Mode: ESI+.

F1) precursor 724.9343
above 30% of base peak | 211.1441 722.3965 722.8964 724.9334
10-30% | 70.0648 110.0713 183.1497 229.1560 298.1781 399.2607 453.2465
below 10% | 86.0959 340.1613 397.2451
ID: Small ions: 86.0959 C5H12N+, 70.0648 C4H8N+. Often a marker: 86.0959 (leucine or isoleucine immonium), 70.0648 (proline immonium); isomers are possible. No confident formula. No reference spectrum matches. tR 421 s.

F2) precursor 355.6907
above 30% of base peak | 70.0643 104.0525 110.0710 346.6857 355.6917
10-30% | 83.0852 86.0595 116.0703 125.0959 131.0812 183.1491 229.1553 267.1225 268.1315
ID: Small ions: 116.0703 C5H10NO2+, 86.0595 C4H8NO+, 83.0852 C6H11+, 70.0643 C4H8N+. Often a marker: 70.0643 (proline immonium); isomers are possible. No confident formula. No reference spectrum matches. tR 264 s.

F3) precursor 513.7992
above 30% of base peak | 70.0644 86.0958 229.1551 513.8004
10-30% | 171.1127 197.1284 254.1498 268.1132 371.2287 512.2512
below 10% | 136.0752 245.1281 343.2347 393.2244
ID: Small ions: 86.0958 C5H12N+, 70.0644 C4H8N+. Often a marker: 86.0958 (leucine or isoleucine immonium), 70.0644 (proline immonium); isomers are possible. No confident formula. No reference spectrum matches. tR 252 s.

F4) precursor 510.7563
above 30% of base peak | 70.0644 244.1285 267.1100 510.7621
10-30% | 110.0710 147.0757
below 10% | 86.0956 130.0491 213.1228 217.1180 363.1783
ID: Small ions: 86.0956 C5H12N+, 70.0644 C4H8N+. Often a marker: 70.0644 (proline immonium); isomers are possible. No confident formula. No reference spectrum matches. tR 249 s.

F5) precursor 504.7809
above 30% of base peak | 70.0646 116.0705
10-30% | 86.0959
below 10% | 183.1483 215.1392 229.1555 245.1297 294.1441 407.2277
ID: Small ions: 116.0705 C5H10NO2+, 86.0959 C5H12N+, 70.0646 C4H8N+. Often a marker: 86.0959 (leucine or isoleucine immonium), 70.0646 (proline immonium); isomers are possible. No confident formula. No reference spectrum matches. tR 387 s.

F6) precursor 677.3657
above 30% of base peak | 70.0646 [C4H8N+] 127.0862 [C6H11N2O+] 155.0815 [C7H11N2O2+] 183.1494 211.1443 [C11H19N2O2+] 677.3651 [C36H49N6O7+ (precursor)]
10-30% | 217.1349 [C13H17N2O+] 229.1537 [C11H21N2O3+] 245.1285 [C14H17N2O2+] 284.1410 376.2232
below 10% | 226.1556 [C11H20N3O2+] 353.1971 512.2883
ID: Likely formula C36H48N6O7 ([M+H]+, ion C36H49N6O7+). tR 406 s.
Chance of each structure for C36H48N6O7 [M+H]+: CC(C)CC(NC(=O)C1CCCN1C(=O)C(Cc1ccccc1)NC(=O)C1CCCN1C(=O)CN)C(=O)NC(Cc1ccccc1)C(=O)O (in silico) (0.11) | CCC(C)C(NC(=O)C1CCCN1C(=O)C(Cc1ccccc1)NC(=O)C1CCCN1C(=O)CN)C(=O)NC(Cc1ccccc1)C(=O)O (in silico) (0.05) | other (0.84)

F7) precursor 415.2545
above 30% of base peak | 70.0644 [C4H8N+] 183.1483 219.1107 [C12H15N2O2+] 316.1860 [C14H26N3O5+ (loss of C5H9NO)] 415.2544 [C19H35N4O6+ (precursor)]
10-30% | 86.0963 [C5H12N+] 197.1285 [C10H17N2O2+]
below 10% | 127.0869 [C6H11N2O+]
ID: Likely formula C19H34N4O6 ([M+H]+, ion C19H35N4O6+). This scan alone may not settle the call. tR 81 s.
Chance of each structure for C19H34N4O6 [M+H]+: CC(C)CC(NC(=O)C1CCCN1C(=O)C(N)C(C)C)C(=O)NC(CO)C(=O)O (in silico) (0.07) | CCC(C)C(NC(=O)C1CCCN1C(=O)C(N)C(C)C)C(=O)NC(CO)C(=O)O (in silico) (0.05) | other (0.88)

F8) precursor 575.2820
above 30% of base peak | 70.0645 [C4H8N+] 120.0805 [C8H10N+] 575.2806 [C27H39N6O8+ (precursor)]
10-30% | 217.1337 [C13H17N2O+] 226.1189 [C10H16N3O3+] 245.1292 [C14H17N2O2+] 331.1613 [C13H23N4O6+] 428.2141
below 10% | 101.0708 [C4H9N2O+] 216.0982 [C8H14N3O4+]
ID: Likely NC(=O)CCC(NC(=O)C1CCCN1C(=O)C1CCCN1C(=O)C(N)Cc1ccccc1)C(=O)NC(CO)C(=O)O or a close isomer (C27H38N6O8, [M+H]+). Likely class: Polypeptides. tR 71 s.
Chance of each structure for C27H38N6O8 [M+H]+: NC(=O)CCC(NC(=O)C1CCCN1C(=O)C1CCCN1C(=O)C(N)Cc1ccccc1)C(=O)NC(CO)C(=O)O (0.72) | other (0.28)

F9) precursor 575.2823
above 30% of base peak | 70.0645 [C4H8N+] 120.0805 [C8H10N+] 575.2806 [C27H39N6O8+ (precursor)]
10-30% | 226.1184 [C10H16N3O3+] 245.1290 [C14H17N2O2+] 331.1612 [C13H23N4O6+]
below 10% | 101.0711 [C4H9N2O+] 126.0544 [C6H8NO2+]
ID: Likely NC(=O)CCC(NC(=O)C1CCCN1C(=O)C1CCCN1C(=O)C(N)Cc1ccccc1)C(=O)NC(CO)C(=O)O or a close isomer (C27H38N6O8, [M+H]+). tR 117 s.
Chance of each structure for C27H38N6O8 [M+H]+: NC(=O)CCC(NC(=O)C1CCCN1C(=O)C1CCCN1C(=O)C(N)Cc1ccccc1)C(=O)NC(CO)C(=O)O (0.70) | other (0.30)

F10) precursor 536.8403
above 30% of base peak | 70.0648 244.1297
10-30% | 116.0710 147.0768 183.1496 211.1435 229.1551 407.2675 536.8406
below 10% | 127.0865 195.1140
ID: Small ions: 116.0710 C5H10NO2+, 70.0648 C4H8N+. Often a marker: 70.0648 (proline immonium); isomers are possible. No confident formula. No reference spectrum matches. tR 398 s.

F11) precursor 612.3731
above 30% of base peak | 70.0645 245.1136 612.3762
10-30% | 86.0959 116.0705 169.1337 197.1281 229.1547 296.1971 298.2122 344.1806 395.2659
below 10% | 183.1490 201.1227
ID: Small ions: 116.0705 C5H10NO2+, 86.0959 C5H12N+, 70.0645 C4H8N+. Often a marker: 70.0645 (proline immonium); isomers are possible. No confident formula. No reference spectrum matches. tR 407 s.

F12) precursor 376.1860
above 30% of base peak | 70.0644 [C4H8N+] 120.0802 [C8H10N+] 136.0752 [C8H10NO+] 169.1336 [C9H17N2O+]
10-30% | 233.1280 [C13H17N2O2+] 263.1400 [C14H19N2O3+]
below 10% | 72.0800 [C4H10N+] 102.0543 [C4H8NO2+] 326.1739
ID: Likely formula C19H25N3O5 ([M+H]+, ion C19H26N3O5+). tR 318 s.

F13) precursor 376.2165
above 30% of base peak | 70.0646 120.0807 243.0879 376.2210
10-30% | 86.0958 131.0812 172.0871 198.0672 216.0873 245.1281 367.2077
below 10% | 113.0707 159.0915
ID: Small ions: 120.0807 C8H10N+, 113.0707 C5H9N2O+, 86.0958 C5H12N+, 70.0646 C4H8N+. Often a marker: 120.0807 (phenylalanine immonium), 86.0958 (leucine or isoleucine immonium), 70.0646 (proline immonium); isomers are possible. No confident formula. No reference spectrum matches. tR 236 s.

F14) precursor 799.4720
above 30% of base peak | 155.0812 [C7H11N2O2+] 183.1494 211.1445 [C11H19N2O2+] 362.1819 799.4698 [C40H63N8O9+ (precursor)]
10-30% | 70.0648 [C4H8N+] 86.0957 [C5H12N+] 127.0878 217.1339 [C13H17N2O+] 229.1564 244.1291 284.1393 [C16H18N3O2+] 324.2293 447.2247
ID: Ion formula probably C40H63N8O9+. tR 415 s.

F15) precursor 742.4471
above 30% of base peak | 70.0645 [C4H8N+] 155.0815 [C7H11N2O2+] 183.1496 211.1440 [C11H19N2O2+] 742.4474 [C38H60N7O8+ (precursor)]
10-30% | 127.0860 [C6H11N2O+] 217.1341 [C13H17N2O+] 229.1555 [C11H21N2O3+] 233.1287 [C13H17N2O2+] 245.1277 [C14H17N2O2+] 284.1402 324.2289 376.1865 740.4312
ID: [M+H]+ of C38H59N7O8; a weak lead is CCC(C)C(NC(=O)C1CCCN1C(=O)C(Cc1ccccc1)NC(=O)C1CCCN1C(=O)CN)C(=O)NC(CC(C)C)C(=O)NC(C(=O)O)C(C)C or something close to it. tR 408 s.
Chance of each structure for C38H59N7O8 [M+H]+: CCC(C)C(NC(=O)C(NC(=O)C1CCCN1C(=O)C(Cc1ccccc1)NC(=O)C1CCCN1C(=O)CN)C(C)CC)C(=O)NC(C(=O)O)C(C)C (0.27) | CCC(C)C(NC(=O)C1CCCN1C(=O)C(Cc1ccccc1)NC(=O)C1CCCN1C(=O)CN)C(=O)NC(CC(C)C)C(=O)NC(C(=O)O)C(C)C (0.10) | other (0.63)

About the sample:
Source: Burkholderia multivorans
MS platform: impact II
Preparation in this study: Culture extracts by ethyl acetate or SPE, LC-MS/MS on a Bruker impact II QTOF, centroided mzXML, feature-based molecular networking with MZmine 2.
Medium: LB
Extract: solid-phase extraction
Strain: ATCC17616
Treatment: untreated control
Time: 24 h
Title: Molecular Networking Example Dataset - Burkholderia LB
Tags: Burkholderia, ornibactin
Accession: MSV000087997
